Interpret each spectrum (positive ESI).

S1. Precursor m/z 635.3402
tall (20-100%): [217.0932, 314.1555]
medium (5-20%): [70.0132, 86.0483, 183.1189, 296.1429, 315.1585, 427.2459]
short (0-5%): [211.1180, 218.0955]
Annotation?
Ranked ion formulas (unconfirmed): C33H51N2O8S+ 0.09. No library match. Retention time: 173 s.

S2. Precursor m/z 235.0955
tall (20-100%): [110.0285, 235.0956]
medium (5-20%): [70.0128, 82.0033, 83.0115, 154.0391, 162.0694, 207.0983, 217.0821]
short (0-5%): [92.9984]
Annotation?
Ion formula probably C13H15O4+. The call may need more than this one scan. Some main peaks are unassigned, so the spectrum may be mixed. Retention time: 16 s.

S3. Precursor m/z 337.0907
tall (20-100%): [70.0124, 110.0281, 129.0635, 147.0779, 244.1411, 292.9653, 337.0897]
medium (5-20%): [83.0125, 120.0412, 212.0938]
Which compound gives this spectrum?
Low-mass fragments fit 83.0125 C4H3O2+. Formula: undetermined. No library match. Retention time: 224 s.

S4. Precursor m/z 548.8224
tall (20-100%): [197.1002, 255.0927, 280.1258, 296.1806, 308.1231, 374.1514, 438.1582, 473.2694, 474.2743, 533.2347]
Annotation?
Formula: undetermined. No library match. Retention time: 216 s.

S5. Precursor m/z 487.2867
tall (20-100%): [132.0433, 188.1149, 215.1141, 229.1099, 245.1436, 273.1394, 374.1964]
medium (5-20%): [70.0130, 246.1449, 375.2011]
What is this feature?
Ranked ion formulas (unconfirmed): C24H43N2O6S+ 0.08. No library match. Retention time: 224 s.

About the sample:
Organism: Pseudomonas fluorescens
Instrument: impact HD
Medium: DSMZ medium 830
Strain: DSM 106121
Extract: methanol
Setting: growth temperature 30 C
Title: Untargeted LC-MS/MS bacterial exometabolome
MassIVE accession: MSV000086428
